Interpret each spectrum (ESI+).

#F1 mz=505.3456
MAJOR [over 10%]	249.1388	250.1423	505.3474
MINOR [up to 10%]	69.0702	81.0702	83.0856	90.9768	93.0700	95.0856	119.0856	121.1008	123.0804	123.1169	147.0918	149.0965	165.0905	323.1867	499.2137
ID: Low-mass fragments fit 149.0965 C10H13O+, 119.0856 C9H11+, 95.0856 C7H11+, 83.0856 C6H11+, 81.0702 C6H9+. Eluted at 5.3 min.

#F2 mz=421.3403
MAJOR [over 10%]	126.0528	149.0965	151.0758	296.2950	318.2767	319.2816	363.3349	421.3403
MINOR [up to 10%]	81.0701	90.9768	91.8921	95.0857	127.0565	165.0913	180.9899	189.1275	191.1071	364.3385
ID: Tentatively pendecamaine, CCCCCCCCCCCCCCCC(=O)NCCC[N+](C)(C)CC(=O)[O-] or a related isomer (C23H46N2O3, [M+Na]+). Eluted at 5.3 min.
Candidates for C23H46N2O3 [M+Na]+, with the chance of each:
pendecamaine, CCCCCCCCCCCCCCCC(=O)NCCC[N+](C)(C)CC(=O)[O-] 0.67
not listed 0.33
Peak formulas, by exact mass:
m/z 421.3403 C23H46N2NaO3+ precursor
m/z 363.3349 C21H44N2NaO+
m/z 318.2767 C19H37NNaO+
m/z 296.2950 C19H38NO+
m/z 191.1071 C12H15O2+
m/z 189.1275 C13H17O+
m/z 165.0913 C10H13O2+
m/z 151.0758 C9H11O2+
m/z 149.0965 C10H13O+
m/z 126.0528 C4H9NNaO2+
m/z 95.0857 C7H11+
m/z 81.0701 C6H9+

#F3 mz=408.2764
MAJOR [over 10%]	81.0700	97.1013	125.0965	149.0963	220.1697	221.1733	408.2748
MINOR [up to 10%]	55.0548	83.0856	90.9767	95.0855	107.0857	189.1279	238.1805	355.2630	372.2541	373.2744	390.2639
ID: Low-mass fragments fit 149.0963 C10H13O+, 125.0965 C8H13O+, 107.0857 C8H11+, 97.1013 C7H13+, 95.0855 C7H11+, 83.0856 C6H11+, 81.0700 C6H9+, 55.0548 C4H7+. Eluted at 5.3 min.

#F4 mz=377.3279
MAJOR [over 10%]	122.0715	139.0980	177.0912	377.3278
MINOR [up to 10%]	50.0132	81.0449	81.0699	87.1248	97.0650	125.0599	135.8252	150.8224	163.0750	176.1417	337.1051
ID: Low-mass fragments fit 139.0980 C6H11N4+, 125.0599 C7H9O2+, 122.0715 C6H8N3+, 97.0650 C6H9O+, 81.0699 C6H9+, 81.0449 C4H5N2+. Eluted at 5.4 min.

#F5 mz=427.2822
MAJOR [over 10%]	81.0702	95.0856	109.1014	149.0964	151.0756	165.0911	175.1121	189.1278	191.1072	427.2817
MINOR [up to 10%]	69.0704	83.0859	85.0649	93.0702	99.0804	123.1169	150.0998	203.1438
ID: Candidate ion formulas, none certain: C20H44O7P+ (97% of fragment height); C25H40NaO4+ (97% of fragment height). Low-mass fragments fit 149.0964 C10H13O+, 123.1169 C9H15+, 109.1014 C8H13+, 99.0804 C6H11O+, 95.0856 C7H11+, 93.0702 C7H9+, 85.0649 C5H9O+, 83.0859 C6H11+, 81.0702 C6H9+, 69.0704 C5H9+. Eluted at 5.5 min.

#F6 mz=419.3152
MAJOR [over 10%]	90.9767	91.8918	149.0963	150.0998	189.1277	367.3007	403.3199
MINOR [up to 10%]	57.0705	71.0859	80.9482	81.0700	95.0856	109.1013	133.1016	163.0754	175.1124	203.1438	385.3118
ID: Tentative composition C26H43O4+. Eluted at 5.5 min.
Candidates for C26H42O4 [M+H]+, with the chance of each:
Maxacalcitol, C=C1C(=CC=C2CCCC3(C)C2CCC3C(C)OCCC(C)(C)O)CC(O)CC1O 0.10
not listed 0.90
Peak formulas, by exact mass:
m/z 203.1438 C14H19O+
m/z 189.1277 C13H17O+
m/z 175.1124 C12H15O+
m/z 163.0754 C10H11O2+
m/z 149.0963 C10H13O+
m/z 133.1016 C10H13+
m/z 109.1013 C8H13+
m/z 95.0856 C7H11+
m/z 81.0700 C6H9+
m/z 71.0859 C5H11+
m/z 57.0705 C4H9+

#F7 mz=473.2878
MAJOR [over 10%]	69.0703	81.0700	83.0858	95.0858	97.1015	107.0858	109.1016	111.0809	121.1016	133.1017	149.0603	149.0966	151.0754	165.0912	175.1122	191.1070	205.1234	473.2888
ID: Low-mass fragments fit 149.0966 C10H13O+, 133.1017 C10H13+, 121.1016 C9H13+, 111.0809 C7H11O+, 109.1016 C8H13+, 107.0858 C8H11+, 97.1015 C7H13+, 95.0858 C7H11+, 83.0858 C6H11+, 81.0700 C6H9+, 69.0703 C5H9+. Eluted at 5.6 min.

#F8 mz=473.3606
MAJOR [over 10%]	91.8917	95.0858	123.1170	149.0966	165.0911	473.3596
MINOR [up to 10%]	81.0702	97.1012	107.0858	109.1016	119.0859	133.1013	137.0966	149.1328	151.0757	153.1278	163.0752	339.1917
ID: Low-mass fragments fit 153.1278 C10H17O+, 151.0757 C9H11O2+, 149.1328 C11H17+, 149.0966 C10H13O+, 137.0966 C9H13O+, 133.1013 C10H13+, 123.1170 C9H15+, 119.0859 C9H11+, 109.1016 C8H13+, 107.0858 C8H11+, 97.1012 C7H13+, 95.0858 C7H11+, 81.0702 C6H9+. Eluted at 5.6 min.

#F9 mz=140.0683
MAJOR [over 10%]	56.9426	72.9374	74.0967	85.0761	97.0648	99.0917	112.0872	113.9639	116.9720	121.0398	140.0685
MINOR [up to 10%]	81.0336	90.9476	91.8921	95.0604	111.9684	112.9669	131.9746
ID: Low-mass fragments fit 95.0604 C5H7N2+. Eluted at 5.6 min.

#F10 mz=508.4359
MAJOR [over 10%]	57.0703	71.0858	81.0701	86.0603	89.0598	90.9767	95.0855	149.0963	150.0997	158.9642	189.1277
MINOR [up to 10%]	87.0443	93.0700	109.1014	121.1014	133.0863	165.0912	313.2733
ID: Tentative composition C31H58NO4+. Eluted at 5.7 min.
Peak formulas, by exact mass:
m/z 313.2733 C19H37O3+
m/z 189.1277 C13H17O+
m/z 165.0912 C10H13O2+
m/z 149.0963 C10H13O+
m/z 121.1014 C9H13+
m/z 109.1014 C8H13+
m/z 95.0855 C7H11+
m/z 93.0700 C7H9+
m/z 87.0443 C4H7O2+
m/z 86.0603 C4H8NO+
m/z 81.0701 C6H9+
m/z 71.0858 C5H11+
m/z 57.0703 C4H9+

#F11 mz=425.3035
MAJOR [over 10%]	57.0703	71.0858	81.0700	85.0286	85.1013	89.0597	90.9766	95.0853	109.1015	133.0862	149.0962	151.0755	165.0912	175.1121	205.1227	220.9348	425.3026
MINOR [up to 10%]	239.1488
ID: Candidate ion formulas, none certain: C21H46O6P+ (86% of fragment height). The first would be C21H45O6P as [M+H]+. Under C21H46O6P+: assigned ions: 205.1227 C13H17O2+, 175.1121 C12H15O+, 165.0912 C10H13O2+, 151.0755 C9H11O2+, 149.0962 C10H13O+, 109.1015 C8H13+, 95.0853 C7H11+, 85.1013 C6H13+, 85.0286 C4H5O2+, 81.0700 C6H9+, 71.0858 C5H11+, 57.0703 C4H9+. Eluted at 5.7 min.

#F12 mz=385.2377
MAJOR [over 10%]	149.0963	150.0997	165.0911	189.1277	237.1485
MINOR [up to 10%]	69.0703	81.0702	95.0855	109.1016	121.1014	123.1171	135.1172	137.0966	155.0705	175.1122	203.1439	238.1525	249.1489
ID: Ion C24H33O4+, likely [M+H]+ of C24H32O4; structure open. Eluted at 5.7 min.
Peak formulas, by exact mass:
m/z 249.1489 C15H21O3+
m/z 237.1485 C14H21O3+
m/z 189.1277 C13H17O+
m/z 165.0911 C10H13O2+
m/z 149.0963 C10H13O+
m/z 109.1016 C8H13+
m/z 95.0855 C7H11+
m/z 81.0702 C6H9+

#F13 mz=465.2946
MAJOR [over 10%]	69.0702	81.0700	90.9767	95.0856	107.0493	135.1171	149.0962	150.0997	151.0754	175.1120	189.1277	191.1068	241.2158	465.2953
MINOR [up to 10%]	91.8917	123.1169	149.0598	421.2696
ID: Candidate ion formulas, none certain: C25H41N2O6+ (88% of fragment height). Low-mass fragments fit 149.0962 C10H13O+, 135.1171 C10H15+, 123.1169 C9H15+, 107.0493 C7H7O+, 95.0856 C7H11+, 81.0700 C6H9+, 69.0702 C5H9+. Eluted at 5.8 min.

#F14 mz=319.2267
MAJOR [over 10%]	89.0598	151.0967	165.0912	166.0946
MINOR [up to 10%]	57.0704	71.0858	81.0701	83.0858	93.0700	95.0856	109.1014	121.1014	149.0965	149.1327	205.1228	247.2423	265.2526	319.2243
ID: Ion C20H31O3+, likely [M+H]+ of C20H30O3; structure open. This scan alone may not settle the call. Eluted at 6.0 min.
Candidates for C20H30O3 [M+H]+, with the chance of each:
CC(=O)C(C)CCCC1(C)CCc2c(C)c(O)c(C)c(C)c2O1 0.23
Cc1c(C)c2c(c(C)c1O)CCC(C)(CC1CC(C)CCO1)O2 0.05
Cc1c(C)c2c(c(C)c1O)CC(C)C(C)(C1CC(C)CCO1)O2 0.03
not listed 0.69
Peak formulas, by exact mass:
m/z 319.2243 C20H31O3+ precursor
m/z 205.1228 C13H17O2+
m/z 165.0912 C10H13O2+
m/z 149.1327 C11H17+
m/z 149.0965 C10H13O+
m/z 81.0701 C6H9+
m/z 71.0858 C5H11+

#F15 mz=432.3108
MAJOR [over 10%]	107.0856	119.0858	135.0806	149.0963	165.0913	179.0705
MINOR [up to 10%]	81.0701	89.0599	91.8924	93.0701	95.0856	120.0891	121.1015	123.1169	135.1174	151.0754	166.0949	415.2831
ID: Tentative composition C26H42NO4+. Eluted at 6.1 min.
Peak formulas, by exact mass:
m/z 179.0705 C10H11O3+
m/z 165.0913 C10H13O2+
m/z 151.0754 C9H11O2+
m/z 149.0963 C10H13O+
m/z 135.1174 C10H15+
m/z 135.0806 C9H11O+
m/z 123.1169 C9H15+
m/z 121.1015 C9H13+
m/z 119.0858 C9H11+
m/z 107.0856 C8H11+
m/z 95.0856 C7H11+
m/z 93.0701 C7H9+
m/z 81.0701 C6H9+

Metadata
Source: Homo sapiens
Instrument: Q Exactive
Study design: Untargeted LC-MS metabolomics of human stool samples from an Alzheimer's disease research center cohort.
Material: stool
Title: U19 Stanford ADRC Samples
